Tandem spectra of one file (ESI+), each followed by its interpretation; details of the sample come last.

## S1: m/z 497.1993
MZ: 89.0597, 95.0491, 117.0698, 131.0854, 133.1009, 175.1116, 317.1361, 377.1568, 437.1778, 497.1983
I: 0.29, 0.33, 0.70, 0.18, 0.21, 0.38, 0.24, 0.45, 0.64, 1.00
ann: C4H9O2+, C6H7O+, C9H9+, C10H11+, -, C12H15O+, C16H22NaO5+ loss of C6H12O6, C18H26NaO7+ loss of C4H8O4, C20H30NaO9+ loss of C2H4O2, precursor
Interpretation: C22H34NaO11+; most likely C22H34O11 as [M+Na]+. No structure assigned. Estimated probability 0.80. Elutes at 267 s.

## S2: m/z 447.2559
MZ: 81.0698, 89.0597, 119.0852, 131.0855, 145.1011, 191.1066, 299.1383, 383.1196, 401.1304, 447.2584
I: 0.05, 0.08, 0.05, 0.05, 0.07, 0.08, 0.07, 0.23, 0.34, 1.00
ann: C6H9+, C4H9O2+, C9H11+, C10H11+, C11H13+, C12H15O2+, -, -, -, precursor
Interpretation: Composition C20H40NaO9+; not identified further. Another ion of the same compound would help confirm this. Estimated probability 0.92. Elutes at 265 s.

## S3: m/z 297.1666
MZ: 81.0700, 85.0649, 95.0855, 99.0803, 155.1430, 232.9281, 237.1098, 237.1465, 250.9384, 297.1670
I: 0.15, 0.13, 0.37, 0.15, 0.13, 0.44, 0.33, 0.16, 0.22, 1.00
ann: C6H9+, C5H9O+, C7H11+, C6H11O+ loss of C8H15NaO4, C10H19O+ loss of C4H7NaO4, -, C11H18NaO4+ loss of C3H8O, C12H22NaO3+ loss of C2H4O2, -, precursor
Interpretation: C14H26NaO5+; most likely C14H26O5 as [M+Na]+. No structure assigned. Estimated probability 0.78. Elutes at 262 s.

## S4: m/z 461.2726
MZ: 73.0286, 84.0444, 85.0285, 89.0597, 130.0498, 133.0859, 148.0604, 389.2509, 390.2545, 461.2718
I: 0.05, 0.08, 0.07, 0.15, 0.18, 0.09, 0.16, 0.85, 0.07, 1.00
ann: C3H5O2+, -, C4H5O2+, C4H9O2+, -, -, -, C18H38NaO7+ loss of C3H4O2, -, precursor
Interpretation: C21H42NaO9+; most likely C21H42O9 as [M+Na]+. No structure assigned. This scan alone may not settle the call. Estimated probability 0.84. Elutes at 255 s.
Possible structures for C21H42O9 [M+Na]+ (probability): 0.31 CCCCCCOCCOCCOCCOCCOCCOCCOCCC(=O)O | 0.14 CC(O)COC(C)COC(C)COC(C)COC(C)COC(C)COCCC(=O)O | 0.55 not listed

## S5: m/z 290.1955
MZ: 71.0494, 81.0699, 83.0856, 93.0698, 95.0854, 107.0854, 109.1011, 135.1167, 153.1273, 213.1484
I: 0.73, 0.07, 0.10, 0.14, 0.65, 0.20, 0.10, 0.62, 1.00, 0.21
ann: C4H7O+, C6H9+, C6H11+, C7H9+ loss of C7H19NO5, C7H11+ loss of C7H17NO5, C8H11+ loss of C6H17NO5, C8H13+ loss of C6H15NO5, C10H15+ loss of C4H13NO5, C10H17O+ loss of C4H11NO4, C12H21O3+ loss of C2H7NO2
Interpretation: C14H28NO5+; most likely C14H24O5 as [M+NH4]+. No structure assigned. Estimated probability 0.83. Elutes at 271 s.

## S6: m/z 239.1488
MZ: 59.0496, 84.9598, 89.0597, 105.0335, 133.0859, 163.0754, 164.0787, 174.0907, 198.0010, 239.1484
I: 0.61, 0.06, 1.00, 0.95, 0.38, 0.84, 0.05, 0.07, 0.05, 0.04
ann: C3H7O+ loss of C7H16O5, -, C4H9O2+ loss of C6H14O4, C7H5O+ loss of C3H18O5, -, -, -, -, -, precursor
Interpretation: [M+H]+ of C10H22O6; best candidate, uncertain: pentaethylene glycol, OCCOCCOCCOCCOCCO. Estimated probability 0.52. Elutes at 254 s.
Possible structures for C10H22O6 [M+H]+ (probability): 0.52 pentaethylene glycol, OCCOCCOCCOCCOCCO | 0.48 not listed

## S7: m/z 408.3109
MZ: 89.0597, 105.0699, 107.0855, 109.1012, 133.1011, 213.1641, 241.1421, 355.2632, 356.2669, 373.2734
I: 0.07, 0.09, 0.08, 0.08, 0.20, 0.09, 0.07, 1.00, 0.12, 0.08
ann: -, C8H9+, C8H11+, C8H13+, -, C16H21+ loss of C8H21NO4, -, C24H35O2+ loss of 2 H2O + NH3, -, C24H37O3+ loss of H2O + NH3
Interpretation: Tentatively 7alpha-hydroxy-3-oxo-5beta-cholan-24-oate, CC(CCC(=O)O)C1CCC2C3C(O)CC4CC(=O)CCC4(C)C3CCC12C or a related isomer (C24H38O4, [M+NH4]+). Likely class: Steroids and steroid derivatives. Estimated probability 0.66. Elutes at 258 s.
Possible structures for C24H38O4 [M+NH4]+ (probability): 0.30 Apocholic acid, CC(CCC(=O)O)C1CCC2=C3CCC4CC(O)CCC4(C)C3CC(O)C21C | 0.12 7alpha-hydroxy-3-oxo-5beta-cholan-24-oate, CC(CCC(=O)O)C1CCC2C3C(O)CC4CC(=O)CCC4(C)C3CCC12C | 0.58 not listed

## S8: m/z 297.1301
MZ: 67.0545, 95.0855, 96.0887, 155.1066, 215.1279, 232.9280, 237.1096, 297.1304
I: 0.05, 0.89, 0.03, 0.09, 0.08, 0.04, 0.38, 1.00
ann: C5H7+, C7H11+, -, C9H15O2+ loss of C4H7NaO4, C11H19O4+ loss of C2H3NaO2, -, C11H18NaO4+ loss of C2H4O2, precursor
Interpretation: C13H22NaO6+; most likely C13H22O6 as [M+Na]+. No structure assigned. Estimated probability 0.87. Elutes at 266 s.
Possible structures for C13H22O6 [M+Na]+ (probability): 0.05 (3,5-diacetyloxy-2,4-dimethylpentyl) acetate, CC(=O)OCC(C)C(OC(C)=O)C(C)COC(C)=O | 0.05 2,2-bis(acetyloxymethyl)pentyl acetate, CCCC(COC(C)=O)(COC(C)=O)COC(C)=O | 0.04 4,7-diacetyloxyheptyl acetate, CC(=O)OCCCC(CCCOC(C)=O)OC(C)=O | 0.86 not listed

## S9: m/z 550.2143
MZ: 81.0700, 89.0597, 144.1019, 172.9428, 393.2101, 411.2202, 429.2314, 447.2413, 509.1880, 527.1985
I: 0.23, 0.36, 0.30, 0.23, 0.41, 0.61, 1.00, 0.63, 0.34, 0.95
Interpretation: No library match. No confident formula. By mass alone: 144.1019 C7H14NO2+, 89.0597 C4H9O2+, 81.0700 C6H9+. Possible markers: 89.0597 (polyethylene glycol unit). Elutes at 270 s.

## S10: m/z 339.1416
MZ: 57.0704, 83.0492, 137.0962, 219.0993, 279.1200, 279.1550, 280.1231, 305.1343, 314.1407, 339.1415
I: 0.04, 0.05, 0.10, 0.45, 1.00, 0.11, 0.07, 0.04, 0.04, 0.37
ann: C4H9+, C5H7O+, C9H13O+, C11H16NaO3+ loss of C4H8O4, C13H20NaO5+ loss of C2H4O2, -, -, -, -, precursor
Interpretation: C15H24NaO7+; most likely C15H24O7 as [M+Na]+. No structure assigned. Estimated probability 0.86. Elutes at 260 s.
Possible structures for C15H24O7 [M+Na]+ (probability): 0.09 CC(=O)OC(C)C1OC(OC(C)=O)C(C)C(OC(C)=O)C1C | 0.06 CC(=O)OC(C)C1OC(OC(C)=O)C(OC(C)=O)C(C)C1C | 0.05 CC(=O)OC1OC(C(C)C)C(C)C(OC(C)=O)C1OC(C)=O | 0.80 not listed

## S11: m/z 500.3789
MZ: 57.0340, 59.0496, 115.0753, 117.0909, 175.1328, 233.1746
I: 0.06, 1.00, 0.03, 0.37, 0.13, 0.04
ann: C3H5O+, C3H7O+, -, C6H13O2+, C9H19O3+, -
Interpretation: Likely PPG (8), CC(O)COC(C)COC(C)COC(C)COC(C)COC(C)COC(C)COC(C)CO (C24H50O9, [M+NH4]+). Likely class: Organooxygen compounds. Estimated probability 0.72. Elutes at 273 s.
Possible structures for C24H50O9 [M+NH4]+ (probability): 0.72 PPG (8), CC(O)COC(C)COC(C)COC(C)COC(C)COC(C)COC(C)COC(C)CO | 0.06 CC(O)COC(C)COC(C)COC(C)COCC(C)OCC(C)OCC(C)OCC(C)O | 0.22 not listed

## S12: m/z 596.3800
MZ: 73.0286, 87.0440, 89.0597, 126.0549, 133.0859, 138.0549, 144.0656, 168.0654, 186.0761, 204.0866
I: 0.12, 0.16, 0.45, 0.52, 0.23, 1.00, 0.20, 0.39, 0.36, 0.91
ann: C3H5O2+, C4H7O2+, -, C6H8NO2+, -, C7H8NO2+, C6H10NO3+, C8H10NO3+, C8H12NO4+, C8H14NO5+
Interpretation: Tentatively CC(=O)NC1C(OC2CC3C4CCC(C(C)CCC(=O)O)C4(C)CCC3C3(C)CCC(O)CC23)OC(CO)C(O)C1O or a related isomer (C32H53NO9, [M+H]+). Likely class: Steroids and steroid derivatives. Estimated probability 0.52. Elutes at 264 s.
Possible structures for C32H53NO9 [M+H]+ (probability): 0.11 CC(=O)NC1C(OC2CC3C4CCC(C(C)CCC(=O)O)C4(C)CCC3C3(C)CCC(O)CC23)OC(CO)C(O)C1O | 0.08 CC(=O)NC1C(OC2CCC3(C)C(C2)CC(O)C2C3CCC3(C)C(C(C)CCC(=O)O)CCC23)OC(CO)C(O)C1O | 0.05 CC(=O)NC1C(OC2CC3CC(O)CCC3(C)C3CCC4(C)C(C(C)CCC(=O)O)CCC4C23)OC(CO)C(O)C1O | 0.05 CC(=O)NC1C(OC2CCC3(C)C(CCC4C3CC(O)C3(C)C(C(C)CCC(=O)O)CCC43)C2)OC(CO)C(O)C1O | 0.04 CC(=O)NC1C(OC2CCC3(C)C(C2)C(O)CC2C4CCC(C(C)CCC(=O)O)C4(C)CCC23)OC(CO)C(O)C1O | 0.67 not listed

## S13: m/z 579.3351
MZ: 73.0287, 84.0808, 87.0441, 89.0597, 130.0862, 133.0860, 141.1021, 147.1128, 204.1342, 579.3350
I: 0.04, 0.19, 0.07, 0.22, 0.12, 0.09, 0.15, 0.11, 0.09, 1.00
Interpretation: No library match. No confident formula. By mass alone: 147.1128 C6H15N2O2+, 141.1021 C7H13N2O+, 130.0862 C6H12NO2+, 89.0597 C4H9O2+, 87.0441 C4H7O2+, 84.0808 C5H10N+, 73.0287 C3H5O2+. Possible markers: 89.0597 (polyethylene glycol unit), 84.0808 (lysine or pipecolate immonium). Elutes at 273 s.

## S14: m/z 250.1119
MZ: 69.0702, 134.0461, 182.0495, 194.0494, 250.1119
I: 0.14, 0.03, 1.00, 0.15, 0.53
ann: C5H9+ loss of C6H7N5S, -, C6H8N5S+ loss of C5H8, C7H8N5S+ loss of C4H8, precursor
Interpretation: [M+H]+ of C11H15N5S; best candidate, uncertain: N-(3-methylbut-2-enyl)-2-methylsulfanyl-7H-purin-6-amine, CSc1nc(NCC=C(C)C)c2[nH]cnc2n1. Estimated probability 0.62. Elutes at 256 s.
Possible structures for C11H15N5S [M+H]+ (probability): 0.62 N-(3-methylbut-2-enyl)-2-methylsulfanyl-7H-purin-6-amine, CSc1nc(NCC=C(C)C)c2[nH]cnc2n1 | 0.38 not listed

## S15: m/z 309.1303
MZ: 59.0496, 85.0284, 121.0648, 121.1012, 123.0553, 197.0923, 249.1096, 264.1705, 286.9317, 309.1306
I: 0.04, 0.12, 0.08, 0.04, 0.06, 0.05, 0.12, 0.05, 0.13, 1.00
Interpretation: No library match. No confident formula. Precursor loses C2H4O2 to 249.1096. By mass alone: 123.0553 C6H7N2O+, 121.1012 C9H13+, 121.0648 C8H9O+, 85.0284 C4H5O2+, 59.0496 C3H7O+. Elutes at 259 s.

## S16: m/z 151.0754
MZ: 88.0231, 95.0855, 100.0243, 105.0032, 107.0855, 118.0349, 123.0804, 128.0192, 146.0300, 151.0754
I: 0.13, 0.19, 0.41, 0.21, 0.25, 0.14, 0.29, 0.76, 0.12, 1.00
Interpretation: Composition C9H11O2+; not identified further. Some main peaks are unassigned, so the spectrum may be mixed. Elutes at 254 s.

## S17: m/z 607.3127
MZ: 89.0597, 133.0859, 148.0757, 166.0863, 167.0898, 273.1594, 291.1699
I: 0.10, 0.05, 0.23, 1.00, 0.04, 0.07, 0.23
ann: -, -, C9H10NO+, C9H12NO2+, -, C16H21N2O2+, C16H23N2O3+
Interpretation: Ion formula probably C33H43N4O7+. Likely class: Tetrapyrroles and derivatives. Estimated probability 0.88. Elutes at 269 s.

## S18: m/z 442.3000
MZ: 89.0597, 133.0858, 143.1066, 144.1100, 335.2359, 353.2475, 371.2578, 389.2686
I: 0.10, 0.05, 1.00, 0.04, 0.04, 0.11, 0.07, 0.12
ann: C4H9O2+, -, C8H15O2+, -, -, -, -, -
Interpretation: [M+NH4]+ of C20H40O9; best candidate, uncertain: CCCCCC(=O)OCCOCCOCCOCCOCCOCCOCCO. Estimated probability 0.59. Elutes at 265 s.
Possible structures for C20H40O9 [M+NH4]+ (probability): 0.59 CCCCCC(=O)OCCOCCOCCOCCOCCOCCOCCO | 0.41 not listed

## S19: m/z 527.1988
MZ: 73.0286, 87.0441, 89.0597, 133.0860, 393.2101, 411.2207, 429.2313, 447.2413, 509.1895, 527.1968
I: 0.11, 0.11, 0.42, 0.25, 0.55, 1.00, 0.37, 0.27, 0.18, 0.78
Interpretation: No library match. Ranked ion formulas (unconfirmed): C23H35N4O6S2+ (score 0.15, explains 94%). Precursor loses H2O to 509.1895, SO3 to 447.2413. By mass alone: 89.0597 C4H9O2+, 87.0441 C4H7O2+, 73.0286 C3H5O2+. Possible markers: 89.0597 (polyethylene glycol unit). Elutes at 258 s.

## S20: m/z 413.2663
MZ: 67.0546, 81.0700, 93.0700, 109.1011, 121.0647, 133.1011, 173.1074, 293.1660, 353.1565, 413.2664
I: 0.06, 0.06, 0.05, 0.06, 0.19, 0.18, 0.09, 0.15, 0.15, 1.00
ann: C5H7+, C6H9+, C7H9+, C8H13+, C8H9O+, -, -, -, -, precursor
Interpretation: Ion formula probably C26H37O4+. This scan alone may not settle the call. Estimated probability 0.72. Elutes at 258 s.

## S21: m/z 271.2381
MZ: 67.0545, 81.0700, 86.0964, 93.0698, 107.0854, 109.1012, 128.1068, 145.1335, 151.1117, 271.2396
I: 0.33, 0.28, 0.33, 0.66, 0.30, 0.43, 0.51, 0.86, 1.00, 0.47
ann: C5H7+, C6H9+ loss of C9H22N2O2, C5H12N+ loss of C10H19NO2, C7H9+ loss of C8H22N2O2, C8H11+ loss of C7H20N2O2, C8H13+ loss of C7H18N2O2, C7H14NO+ loss of C8H17NO, C7H17N2O+ loss of C8H14O, -, precursor
Interpretation: C15H31N2O2+; most likely C15H30N2O2 as [M+H]+. No structure assigned. Estimated probability 0.83. Elutes at 263 s.
Possible structures for C15H30N2O2 [M+H]+ (probability): 0.20 CCCCCCCC(=O)NCCCCCNC(C)=O (in silico) | 0.80 not listed

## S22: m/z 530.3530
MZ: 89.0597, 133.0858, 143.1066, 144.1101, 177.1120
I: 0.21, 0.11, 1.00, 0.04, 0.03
ann: C4H9O2+, -, C8H15O2+, -, -
Interpretation: [M+NH4]+ of C24H48O11; best candidate, uncertain: CCCCCC(=O)OCCOCCOCCOCCOCCOCCOCCOCCOCCO. Estimated probability 0.68. Elutes at 271 s.
Possible structures for C24H48O11 [M+NH4]+ (probability): 0.68 CCCCCC(=O)OCCOCCOCCOCCOCCOCCOCCOCCOCCO | 0.32 not listed

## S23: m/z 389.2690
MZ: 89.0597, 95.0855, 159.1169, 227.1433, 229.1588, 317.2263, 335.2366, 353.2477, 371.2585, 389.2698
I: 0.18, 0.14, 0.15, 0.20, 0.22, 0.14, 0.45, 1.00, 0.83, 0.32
ann: -, C7H11+, C12H15+, C16H19O+ loss of C8H18O3, C16H21O+ loss of C8H16O3, C24H29+ loss of H8O4, C24H31O+ loss of 3 H2O, C24H33O2+ loss of 2 H2O, C24H35O3+ loss of H2O, precursor
Interpretation: Likely CC(CCC(=O)O)C1CCC2C3C(O)C(O)C4CC(O)CCC4(C)C3CC(O)C12C or a close isomer (C24H40O6, [M+H-2H2O]+). Likely class: Steroids and steroid derivatives. Estimated probability 0.82. Elutes at 261 s.
Possible structures (probability): 0.11 3beta,7alpha,12alpha-Trihydroxychol-5-en-24-oic Acid, CC(CCC(=O)O)C1CCC2C3C(O)C=C4CC(O)CCC4(C)C3CC(O)C12C as [M+H-H2O]+ | 0.05 CC(CCC(=O)O)C1CCC2C3C(O)C(O)C4CC(O)CCC4(C)C3CC(O)C12C as [M+H-2H2O]+ | 0.04 CC(CCC(=O)O)C1CCC2C3C(=O)C(O)C4CC(O)CCC4(C)C3CCC12C as [M+H-H2O]+ | 0.80 not listed

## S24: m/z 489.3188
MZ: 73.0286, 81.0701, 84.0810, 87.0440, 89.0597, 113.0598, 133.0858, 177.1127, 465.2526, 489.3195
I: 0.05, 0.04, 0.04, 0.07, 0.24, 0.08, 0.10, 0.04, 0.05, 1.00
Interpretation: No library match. No confident formula. By mass alone: 113.0598 C6H9O2+, 89.0597 C4H9O2+, 87.0440 C4H7O2+, 84.0810 C5H10N+, 81.0701 C6H9+, 73.0286 C3H5O2+. Possible markers: 89.0597 (polyethylene glycol unit), 84.0810 (lysine or pipecolate immonium). Elutes at 257 s.

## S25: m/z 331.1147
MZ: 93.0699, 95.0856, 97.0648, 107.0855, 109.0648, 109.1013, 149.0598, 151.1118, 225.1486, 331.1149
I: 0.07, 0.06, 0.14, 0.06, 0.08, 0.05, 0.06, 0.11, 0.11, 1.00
ann: C7H9+, C7H11+, C6H9O+, C8H11+, C7H9O+, C8H13+, C9H9O2+ loss of C7H11NaO4, C10H15O+ loss of C6H5NaO5, -, precursor
Interpretation: Ion formula probably C16H20NaO6+. This scan alone may not settle the call. Estimated probability 0.84. Elutes at 266 s.

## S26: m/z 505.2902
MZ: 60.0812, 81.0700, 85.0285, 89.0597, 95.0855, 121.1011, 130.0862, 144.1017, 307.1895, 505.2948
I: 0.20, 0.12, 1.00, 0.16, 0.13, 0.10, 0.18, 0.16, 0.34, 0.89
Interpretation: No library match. Ranked ion formulas (unconfirmed): C27H41N2O7+ (score 0.64, explains 93%). If C27H41N2O7+: peaks explained: 307.1895 C18H27O4+, 144.1017 C7H14NO2+, 130.0862 C6H12NO2+, 121.1011 C9H13+, 95.0855 C7H11+, 85.0285 C4H5O2+, 81.0700 C6H9+, 60.0812 C3H10N+. Elutes at 266 s.

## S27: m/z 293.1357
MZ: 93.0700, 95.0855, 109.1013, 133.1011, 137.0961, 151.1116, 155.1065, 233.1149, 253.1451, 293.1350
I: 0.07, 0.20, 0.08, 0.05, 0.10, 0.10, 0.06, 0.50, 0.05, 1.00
ann: C7H9+, C7H11+ loss of C7H11NaO5, C8H13+ loss of C6H9NaO5, -, C9H13O+ loss of C5H9NaO4, C10H15O+ loss of C4H7NaO4, C9H15O2+ loss of C5H7NaO3, C12H18NaO3+ loss of C2H4O2, -, precursor
Interpretation: Ion formula probably C14H22NaO5+. Estimated probability 0.55. Elutes at 254 s.

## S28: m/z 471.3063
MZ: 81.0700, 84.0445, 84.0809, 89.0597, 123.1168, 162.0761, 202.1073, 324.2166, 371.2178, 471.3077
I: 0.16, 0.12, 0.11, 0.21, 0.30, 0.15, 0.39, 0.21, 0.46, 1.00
ann: C6H9+, C4H6NO+, C5H10N+, -, C9H15+, C6H12NO4+, C9H16NO4+, C18H30NO4+ loss of C6H13NO3, C18H31N2O6+ loss of C6H12O, precursor
Interpretation: Ion formula probably C24H43N2O7+. This scan alone may not settle the call. Estimated probability 0.75. Elutes at 270 s.

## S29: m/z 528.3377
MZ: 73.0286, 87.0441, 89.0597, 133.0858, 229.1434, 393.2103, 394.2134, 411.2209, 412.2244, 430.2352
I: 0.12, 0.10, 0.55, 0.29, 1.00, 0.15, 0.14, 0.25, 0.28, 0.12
ann: C3H5O2+, C4H7O2+, C4H9O2+, -, C12H21O4+, -, -, C18H35O10+ loss of C6H15NO, -, -
Interpretation: C24H50NO11+; most likely C24H46O11 as [M+NH4]+. No structure assigned. Estimated probability 0.85. Elutes at 257 s.
Possible structures for C24H46O11 [M+NH4]+ (probability): 0.10 O=C(O)CCCCCCCCC(=O)OCCOCCOCCOCCOCCOCCOCCO (in silico) | 0.04 O=C(CCCCCCCCC(=O)OCCOCCOCCOCCO)OCCOCCOCCO (in silico) | 0.86 not listed

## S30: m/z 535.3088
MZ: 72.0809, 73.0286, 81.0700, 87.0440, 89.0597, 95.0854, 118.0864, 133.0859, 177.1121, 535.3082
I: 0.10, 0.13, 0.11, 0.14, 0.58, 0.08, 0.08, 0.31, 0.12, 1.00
ann: -, C3H5O2+, C6H9+, C4H7O2+, C4H9O2+, C7H11+, -, -, C8H17O4+, precursor
Interpretation: [M+Na]+ of C24H48O11; best candidate, uncertain: CCCCCC(=O)OCCOCCOCCOCCOCCOCCOCCOCCOCCO. Another ion of the same compound would help confirm this. Estimated probability 0.52. Elutes at 271 s.

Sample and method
Organism or sample type: Homo sapiens
Acquired on: Q Exactive
Study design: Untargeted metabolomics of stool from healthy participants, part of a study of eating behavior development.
Sample metadata: method: C18 RP-UHPLC, Q Exactive, positive mode; clinical group: healthy; extract: ethanol-water (9:1); material: stool
Project: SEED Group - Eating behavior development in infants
Keywords: Metabolomics
